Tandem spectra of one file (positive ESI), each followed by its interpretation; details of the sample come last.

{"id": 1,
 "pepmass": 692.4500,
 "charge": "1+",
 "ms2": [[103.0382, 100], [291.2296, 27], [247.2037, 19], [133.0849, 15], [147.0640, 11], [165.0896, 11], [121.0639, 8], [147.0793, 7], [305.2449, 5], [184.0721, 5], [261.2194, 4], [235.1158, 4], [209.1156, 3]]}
Best ion formula, uncertain: C35H66NO12+. The call may need more than this one scan. Observed at 15.5 min.
Peak formulas, by exact mass: 103.0382 C4H7O3+; 121.0639 C8H9O+; 133.0849 C6H13O3+; 147.0640 C6H11O4+; 147.0793 C10H11O+; 165.0896 C10H13O2+; 247.2037 C17H27O+; 261.2194 C18H29O+; 291.2296 C19H31O2+; 305.2449 C20H33O2+
Structure candidates for C35H62O12 [M+NH4]+, most likely first: CCCCCCCCCc1ccc(OCCOCCOCCOCCOCCOCCOCCOCCOCCOCC(=O)O)cc1 0.26; CCC(C)CCC(CC)c1ccc(OCCOCCOCCOCCOCCOCCOCCOCCOCCOCC(=O)O)cc1 0.03; none of these 0.71

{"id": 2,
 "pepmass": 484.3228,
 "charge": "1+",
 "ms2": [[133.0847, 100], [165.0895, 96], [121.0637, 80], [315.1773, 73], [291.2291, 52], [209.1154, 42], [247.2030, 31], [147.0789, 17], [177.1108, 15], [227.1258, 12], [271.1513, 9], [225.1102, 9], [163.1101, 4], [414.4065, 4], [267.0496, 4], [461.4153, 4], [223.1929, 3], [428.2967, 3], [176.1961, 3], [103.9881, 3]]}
Tentative formulas, best first: C26H46NO7+, score 0.79. If C26H46NO7+: fragments: 315.1773 C16H27O6+, 291.2291 C19H31O2+, 271.1513 C14H23O5+, 247.2030 C17H27O+, 227.1258 C12H19O4+, 225.1102 C12H17O4+, 209.1154 C12H17O3+, 165.0895 C10H13O2+, 147.0789 C10H11O+, 121.0637 C8H9O+. Observed at 15.5 min.

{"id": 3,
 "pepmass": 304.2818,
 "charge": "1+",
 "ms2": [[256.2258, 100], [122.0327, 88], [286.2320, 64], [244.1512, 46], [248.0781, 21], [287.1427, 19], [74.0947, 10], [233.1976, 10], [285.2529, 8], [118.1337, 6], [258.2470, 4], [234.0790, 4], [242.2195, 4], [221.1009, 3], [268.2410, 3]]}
Best ion formula, uncertain: C17H38NO3+. Observed at 15.9 min.

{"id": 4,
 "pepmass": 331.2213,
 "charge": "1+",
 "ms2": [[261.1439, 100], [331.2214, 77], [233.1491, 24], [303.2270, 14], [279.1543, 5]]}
Neutral losses: CO to 303.2270. Tentative formulas, best first: C19H32NaO3+, score 0.45. Observed at 15.2 min.

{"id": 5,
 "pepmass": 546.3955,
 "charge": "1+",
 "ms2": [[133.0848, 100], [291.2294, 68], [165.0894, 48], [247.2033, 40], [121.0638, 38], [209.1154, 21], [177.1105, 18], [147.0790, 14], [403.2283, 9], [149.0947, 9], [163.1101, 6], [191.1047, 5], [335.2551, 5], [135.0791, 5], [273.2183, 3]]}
Tentatively CCCCCCCCCc1ccc(OCCOCCOCCOCCOCCOCCOCCO)cc1 or a related isomer (C29H52O8, [M+NH4]+). Observed at 15.9 min.
Peak formulas, by exact mass: 121.0638 C8H9O+; 135.0791 C9H11O+; 147.0790 C10H11O+; 149.0947 C10H13O+; 163.1101 C11H15O+; 165.0894 C10H13O2+; 191.1047 C12H15O2+; 209.1154 C12H17O3+; 247.2033 C17H27O+; 291.2294 C19H31O2+; 403.2283 C20H35O8+
Structure candidates for C29H52O8 [M+NH4]+, most likely first: CCCCCCCCCc1ccc(OCCOCCOCCOCCOCCOCCOCCO)cc1 0.17; CCCCCCC(C)(C)c1ccc(OCCOCCOCCOCCOCCOCCOCCO)cc1 0.17; none of these 0.66

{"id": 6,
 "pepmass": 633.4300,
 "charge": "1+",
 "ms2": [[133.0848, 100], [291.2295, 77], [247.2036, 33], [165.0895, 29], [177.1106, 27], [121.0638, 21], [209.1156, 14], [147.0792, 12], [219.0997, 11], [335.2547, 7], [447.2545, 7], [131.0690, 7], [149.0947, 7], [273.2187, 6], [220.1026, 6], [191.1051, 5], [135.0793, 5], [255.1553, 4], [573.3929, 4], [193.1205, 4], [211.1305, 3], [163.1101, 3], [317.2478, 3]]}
Best ion formula, uncertain: C32H61N2O10+. Observed at 15.5 min.
Peak formulas, by exact mass: 121.0638 C8H9O+; 131.0690 C6H11O3+; 133.0848 C6H13O3+; 135.0793 C9H11O+; 147.0792 C10H11O+; 149.0947 C10H13O+; 165.0895 C10H13O2+; 177.1106 C8H17O4+; 191.1051 C12H15O2+; 209.1156 C12H17O3+; 219.0997 C13H15O3+; 247.2036 C17H27O+; 273.2187 C19H29O+; 291.2295 C19H31O2+; 335.2547 C21H35O3+; 447.2545 C22H39O9+
Structure candidates for C32H57NO10 [M+NH4]+, most likely first: CCCCCCCCCc1ccc(OCCOCCOCCOCCOCCOCCOCCOCCOC(N)=O)cc1 (in silico) 0.18; none of these 0.82

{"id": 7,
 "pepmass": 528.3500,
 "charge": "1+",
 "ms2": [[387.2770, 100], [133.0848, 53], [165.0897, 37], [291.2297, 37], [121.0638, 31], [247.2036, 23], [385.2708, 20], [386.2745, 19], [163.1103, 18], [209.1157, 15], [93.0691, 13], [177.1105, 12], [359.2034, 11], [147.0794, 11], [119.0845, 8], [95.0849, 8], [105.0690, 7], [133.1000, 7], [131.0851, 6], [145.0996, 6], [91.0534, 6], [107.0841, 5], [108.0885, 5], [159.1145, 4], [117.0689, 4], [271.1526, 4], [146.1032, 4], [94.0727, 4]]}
Small ions: 145.0996 C11H13+, 133.1000 C10H13+, 133.0848 C6H13O3+, 131.0851 C10H11+, 121.0638 C8H9O+, 119.0845 C9H11+, 105.0690 C8H9+, 95.0849 C7H11+, 93.0691 C7H9+, 91.0534 C7H7+. Possible markers: 133.0848 (polyethylene glycol unit). Observed at 15.3 min.

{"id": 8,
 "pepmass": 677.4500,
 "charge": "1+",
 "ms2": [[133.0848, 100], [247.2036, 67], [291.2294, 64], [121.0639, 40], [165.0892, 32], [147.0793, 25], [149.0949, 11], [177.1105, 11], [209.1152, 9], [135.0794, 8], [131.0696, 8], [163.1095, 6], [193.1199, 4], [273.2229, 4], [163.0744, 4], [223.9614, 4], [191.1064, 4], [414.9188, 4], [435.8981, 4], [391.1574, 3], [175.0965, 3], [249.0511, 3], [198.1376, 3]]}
Small ions: 149.0949 C10H13O+, 135.0794 C9H11O+, 133.0848 C6H13O3+, 131.0696 C6H11O3+, 121.0639 C8H9O+. Possible markers: 133.0848 (polyethylene glycol unit). Observed at 15.2 min.

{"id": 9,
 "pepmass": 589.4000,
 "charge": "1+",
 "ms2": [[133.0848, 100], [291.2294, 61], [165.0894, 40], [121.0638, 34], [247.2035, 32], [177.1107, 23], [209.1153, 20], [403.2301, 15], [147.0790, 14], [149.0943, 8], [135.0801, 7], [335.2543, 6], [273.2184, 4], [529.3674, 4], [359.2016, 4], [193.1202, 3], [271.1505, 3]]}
Likely formula C30H53NO9 ([M+NH4]+, ion C30H57N2O9+). Observed at 15.7 min.
Peak formulas, by exact mass: 121.0638 C8H9O+; 133.0848 C6H13O3+; 135.0801 C9H11O+; 147.0790 C10H11O+; 149.0943 C10H13O+; 165.0894 C10H13O2+; 177.1107 C8H17O4+; 209.1153 C12H17O3+; 247.2035 C17H27O+; 273.2184 C19H29O+; 291.2294 C19H31O2+; 335.2543 C21H35O3+; 403.2301 C20H35O8+
Structure candidates for C30H53NO9 [M+NH4]+, most likely first: CCCCCCCCCc1ccc(OCCOCCOCCOCCOCCOCCOCCOC(N)=O)cc1 (in silico) 0.11; none of these 0.89

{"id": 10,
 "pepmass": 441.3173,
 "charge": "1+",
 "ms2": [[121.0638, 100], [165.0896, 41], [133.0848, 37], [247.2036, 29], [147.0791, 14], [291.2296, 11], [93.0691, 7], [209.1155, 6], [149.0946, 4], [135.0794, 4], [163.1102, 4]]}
Tentatively CCCCCCCCCc1ccc(OCCOCCOCCOCCOCCO)cc1 or a related isomer (C25H44O6, [M+H]+). Class: Phenol ethers. Observed at 15.5 min.
Peak formulas, by exact mass: 93.0691 C7H9+; 121.0638 C8H9O+; 147.0791 C10H11O+; 165.0896 C10H13O2+; 209.1155 C12H17O3+; 247.2036 C17H27O+; 291.2296 C19H31O2+
Structure candidates for C25H44O6 [M+H]+, most likely first: CCCCCCCCCc1ccc(OCCOCCOCCOCCOCCO)cc1 0.12; CCCCCCC(C)(C)c1ccc(OCCOCCOCCOCCOCCO)cc1 0.09; CCC(C)CCC(CC)c1ccc(OCCOCCOCCOCCOCCO)cc1 0.04; none of these 0.75

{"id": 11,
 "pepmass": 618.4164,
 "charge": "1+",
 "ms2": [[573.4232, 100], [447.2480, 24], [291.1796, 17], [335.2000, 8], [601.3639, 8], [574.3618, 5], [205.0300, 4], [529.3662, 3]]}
Best ion formula, uncertain: C32H60NO10+. A better scan would help confirm this. Observed at 15.8 min.

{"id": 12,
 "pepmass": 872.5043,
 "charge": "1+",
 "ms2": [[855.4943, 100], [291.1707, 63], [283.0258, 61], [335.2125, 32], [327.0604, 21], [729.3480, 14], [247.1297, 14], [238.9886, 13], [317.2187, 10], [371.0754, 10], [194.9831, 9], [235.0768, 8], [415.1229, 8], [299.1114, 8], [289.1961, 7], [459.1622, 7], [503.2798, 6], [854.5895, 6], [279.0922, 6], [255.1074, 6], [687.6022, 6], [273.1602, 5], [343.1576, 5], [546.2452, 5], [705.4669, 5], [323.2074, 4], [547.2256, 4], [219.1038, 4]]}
Best ion formula, uncertain: C48H74NO13+. A better scan would help confirm this. Observed at 15.7 min.

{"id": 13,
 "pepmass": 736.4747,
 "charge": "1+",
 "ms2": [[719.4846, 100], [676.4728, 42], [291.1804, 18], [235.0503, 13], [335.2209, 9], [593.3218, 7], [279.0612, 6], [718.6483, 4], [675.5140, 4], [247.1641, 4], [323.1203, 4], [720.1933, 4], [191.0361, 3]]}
Best ion formula, uncertain: C37H70NO13+. A better scan would help confirm this. Observed at 15.3 min.

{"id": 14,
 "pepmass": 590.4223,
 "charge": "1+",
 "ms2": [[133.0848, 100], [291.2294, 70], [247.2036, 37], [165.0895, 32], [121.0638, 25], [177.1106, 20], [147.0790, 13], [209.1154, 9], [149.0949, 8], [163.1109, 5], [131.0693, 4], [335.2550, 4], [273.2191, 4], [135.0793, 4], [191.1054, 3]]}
Tentatively CCCCCCCCCc1ccc(OCCOCCOCCOCCOCCOCCOCCOCCO)cc1 or a related isomer (C31H56O9, [M+NH4]+). Observed at 15.6 min.
Peak formulas, by exact mass: 121.0638 C8H9O+; 131.0693 C6H11O3+; 147.0790 C10H11O+; 149.0949 C10H13O+; 163.1109 C11H15O+; 165.0895 C10H13O2+; 209.1154 C12H17O3+; 247.2036 C17H27O+; 273.2191 C19H29O+; 291.2294 C19H31O2+
Structure candidates for C31H56O9 [M+NH4]+, most likely first: CCCCCCCCCc1ccc(OCCOCCOCCOCCOCCOCCOCCOCCO)cc1 0.26; CCCCCCC(C)(C)c1ccc(OCCOCCOCCOCCOCCOCCOCCOCCO)cc1 0.06; CCC(C)CCC(CC)c1ccc(OCCOCCOCCOCCOCCOCCOCCOCCO)cc1 0.04; CCCCC(CCCC)c1ccc(OCCOCCOCCOCCOCCOCCOCCOCCO)cc1 0.04; CCCCCC(C)(CC)c1ccc(OCCOCCOCCOCCOCCOCCOCCOCCO)cc1 0.03; none of these 0.57

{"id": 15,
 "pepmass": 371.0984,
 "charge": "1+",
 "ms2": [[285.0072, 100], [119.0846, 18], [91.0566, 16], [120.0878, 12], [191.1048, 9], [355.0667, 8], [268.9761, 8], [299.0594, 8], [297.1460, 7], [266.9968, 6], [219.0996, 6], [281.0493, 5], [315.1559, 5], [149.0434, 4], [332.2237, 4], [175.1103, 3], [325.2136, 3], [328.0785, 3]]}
Likely siloxane background ion. A better scan would help confirm this. Observed at 15.4 min.

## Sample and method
Source: Homo sapiens
Acquired on: LTQ Orbitrap Velos
Preparation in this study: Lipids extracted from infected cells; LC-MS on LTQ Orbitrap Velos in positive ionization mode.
Time: 60 h post-infection
Method: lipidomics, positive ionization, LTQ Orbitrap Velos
Treatment: icSARS-CoV delta ORF6 mutant infection
Strain: 2B4
Dose: MOI 5
Material: cells
Project: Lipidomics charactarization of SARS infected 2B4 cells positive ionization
Tags: proteomics
Accession: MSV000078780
